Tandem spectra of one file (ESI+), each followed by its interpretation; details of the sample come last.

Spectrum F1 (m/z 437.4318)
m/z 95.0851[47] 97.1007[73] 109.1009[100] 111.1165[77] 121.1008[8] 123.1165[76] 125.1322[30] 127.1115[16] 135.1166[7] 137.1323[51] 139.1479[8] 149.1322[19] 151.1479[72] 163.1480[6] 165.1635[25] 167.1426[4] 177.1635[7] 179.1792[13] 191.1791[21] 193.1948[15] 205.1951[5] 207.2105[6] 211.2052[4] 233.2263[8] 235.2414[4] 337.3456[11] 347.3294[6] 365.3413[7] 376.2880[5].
C29H57O2+; most likely C29H56O2 as [M+H]+. No structure assigned. Estimated probability 0.86. RT 37.9 min.

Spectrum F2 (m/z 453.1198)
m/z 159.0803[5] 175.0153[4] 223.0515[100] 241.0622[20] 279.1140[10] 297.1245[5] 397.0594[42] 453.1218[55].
Neutral losses: C4H8 to 397.0594. Formula candidates: C21H27O7P2+ (score 0.32, explains 100%). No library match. RT 37.1 min.

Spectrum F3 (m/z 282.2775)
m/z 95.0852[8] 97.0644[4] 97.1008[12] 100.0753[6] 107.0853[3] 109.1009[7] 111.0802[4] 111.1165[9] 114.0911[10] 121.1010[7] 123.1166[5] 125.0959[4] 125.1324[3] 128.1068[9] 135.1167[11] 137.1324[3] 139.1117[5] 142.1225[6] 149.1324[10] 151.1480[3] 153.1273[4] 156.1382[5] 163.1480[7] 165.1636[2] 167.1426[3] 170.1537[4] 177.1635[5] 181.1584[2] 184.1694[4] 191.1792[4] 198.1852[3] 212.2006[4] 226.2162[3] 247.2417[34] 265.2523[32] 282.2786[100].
Neutral losses: NH3 to 265.2523, H2O + NH3 to 247.2417. Fragments: 265.2523 C18H33O+, 247.2417 C18H31+, 135.1167 C10H15+, 97.1008 C7H13+. Tentatively the lipid FA 18:1 amide (C18H35NO, [M+H]+). Estimated probability 0.61. RT 36.9 min.

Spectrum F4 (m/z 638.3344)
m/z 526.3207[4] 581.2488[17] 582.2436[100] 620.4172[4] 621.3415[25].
Ion formula probably C33H54NO7P2+. Another ion of the same compound would help confirm this. Much of the strong signal is not assigned to this ion. RT 37.9 min.

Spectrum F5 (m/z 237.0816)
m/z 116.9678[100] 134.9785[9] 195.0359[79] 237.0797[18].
Likely calcium adduct ion: CaC8H21O3S+. Estimated probability 0.93. RT 37.8 min.

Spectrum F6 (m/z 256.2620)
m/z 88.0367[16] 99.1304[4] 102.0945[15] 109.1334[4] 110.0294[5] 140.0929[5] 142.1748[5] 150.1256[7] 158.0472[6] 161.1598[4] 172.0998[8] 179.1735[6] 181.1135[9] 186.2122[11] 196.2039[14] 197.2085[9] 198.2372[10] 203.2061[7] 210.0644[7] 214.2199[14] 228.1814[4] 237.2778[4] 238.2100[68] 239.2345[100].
Ion formula probably C16H34NO+. Much of the strong signal is not assigned to this ion. RT 37.8 min.

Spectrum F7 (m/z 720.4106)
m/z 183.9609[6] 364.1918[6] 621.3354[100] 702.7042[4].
Formula candidates: C35H62NO14+ (score 0.08, explains 50%). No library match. RT 37.3 min.

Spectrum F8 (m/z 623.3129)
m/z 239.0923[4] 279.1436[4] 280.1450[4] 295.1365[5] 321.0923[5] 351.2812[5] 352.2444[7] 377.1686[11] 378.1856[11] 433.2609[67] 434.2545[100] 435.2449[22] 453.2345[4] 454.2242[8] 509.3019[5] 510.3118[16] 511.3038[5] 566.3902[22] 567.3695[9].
Ion formula probably C33H51O7P2+. The selected precursor is its M+2 isotope peak. RT 36.9 min.

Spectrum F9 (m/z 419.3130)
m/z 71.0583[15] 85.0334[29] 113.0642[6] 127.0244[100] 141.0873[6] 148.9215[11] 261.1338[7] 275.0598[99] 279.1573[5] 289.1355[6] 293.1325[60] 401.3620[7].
Ion formula C26H43O4+; adduct and structure open. A better scan would help confirm this. Much of the strong signal is not assigned to this ion. RT 37.7 min.

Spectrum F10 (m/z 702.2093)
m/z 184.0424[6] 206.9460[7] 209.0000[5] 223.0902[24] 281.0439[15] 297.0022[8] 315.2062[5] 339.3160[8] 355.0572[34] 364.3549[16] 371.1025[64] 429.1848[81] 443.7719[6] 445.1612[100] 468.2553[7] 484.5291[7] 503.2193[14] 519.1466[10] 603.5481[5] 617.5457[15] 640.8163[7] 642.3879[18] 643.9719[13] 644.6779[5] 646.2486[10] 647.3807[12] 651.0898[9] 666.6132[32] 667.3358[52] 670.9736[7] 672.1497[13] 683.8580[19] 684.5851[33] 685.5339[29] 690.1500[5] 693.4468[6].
Formula candidates: C30H35F3N3O13+ (score 0.95, explains 47%). If right, neutral C30H34F3N3O13, [M+H]+. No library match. RT 38.1 min.

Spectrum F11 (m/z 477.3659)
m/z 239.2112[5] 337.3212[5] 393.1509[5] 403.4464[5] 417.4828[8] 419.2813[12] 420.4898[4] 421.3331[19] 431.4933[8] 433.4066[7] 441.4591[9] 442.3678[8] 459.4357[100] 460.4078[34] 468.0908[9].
Ion formula probably C28H49N2O4+. A better scan would help confirm this. RT 38.0 min.

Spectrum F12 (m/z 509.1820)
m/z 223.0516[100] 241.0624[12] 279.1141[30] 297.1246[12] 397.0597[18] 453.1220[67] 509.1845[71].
Likely metal adduct ion. Estimated probability 0.66. RT 37.0 min.

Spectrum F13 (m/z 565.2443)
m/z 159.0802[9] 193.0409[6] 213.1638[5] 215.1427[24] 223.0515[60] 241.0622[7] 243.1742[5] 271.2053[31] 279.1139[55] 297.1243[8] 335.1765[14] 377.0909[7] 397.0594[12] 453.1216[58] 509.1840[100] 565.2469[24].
Neutral losses: C4H8 to 509.1840. Ion formula probably C29H43O7P2+. Estimated probability 0.58. RT 36.9 min.

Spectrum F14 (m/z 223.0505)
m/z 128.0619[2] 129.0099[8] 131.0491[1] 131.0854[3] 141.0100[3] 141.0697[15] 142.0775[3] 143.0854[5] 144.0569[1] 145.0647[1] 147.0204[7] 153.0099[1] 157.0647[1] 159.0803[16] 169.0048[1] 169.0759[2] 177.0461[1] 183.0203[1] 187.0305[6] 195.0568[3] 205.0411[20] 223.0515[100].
Neutral losses: H2O to 205.0411, CO to 195.0568, 2 H2O to 187.0305. Ion formula probably C12H12ClO2+. The call may need more than this one scan. Estimated probability 0.76. RT 37.5 min.

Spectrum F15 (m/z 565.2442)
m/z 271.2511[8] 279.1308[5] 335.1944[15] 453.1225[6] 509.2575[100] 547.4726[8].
No formula scored well. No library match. RT 38.1 min.

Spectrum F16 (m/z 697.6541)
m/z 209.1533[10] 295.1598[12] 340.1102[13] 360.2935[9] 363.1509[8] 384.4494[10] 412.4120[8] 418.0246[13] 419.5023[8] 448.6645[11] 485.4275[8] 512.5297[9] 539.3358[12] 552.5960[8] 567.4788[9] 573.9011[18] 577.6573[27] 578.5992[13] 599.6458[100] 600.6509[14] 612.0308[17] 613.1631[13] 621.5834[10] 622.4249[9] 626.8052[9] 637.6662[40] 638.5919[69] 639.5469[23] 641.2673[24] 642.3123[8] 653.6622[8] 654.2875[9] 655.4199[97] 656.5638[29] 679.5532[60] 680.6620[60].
Ion formula C44H86N2NaO2+; adduct and structure open. Another ion of the same compound would help confirm this. RT 37.8 min.

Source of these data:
Species: Homo sapiens
Acquired on: LTQ Orbitrap Velos
Preparation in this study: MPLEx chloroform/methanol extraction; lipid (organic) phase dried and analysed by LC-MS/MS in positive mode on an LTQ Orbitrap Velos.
Treatment: MERS-CoV delta16 mutant infection
Method: lipidomics, positive mode
Material: Calu-3 2B4 cells
Time: 18 hours
Title: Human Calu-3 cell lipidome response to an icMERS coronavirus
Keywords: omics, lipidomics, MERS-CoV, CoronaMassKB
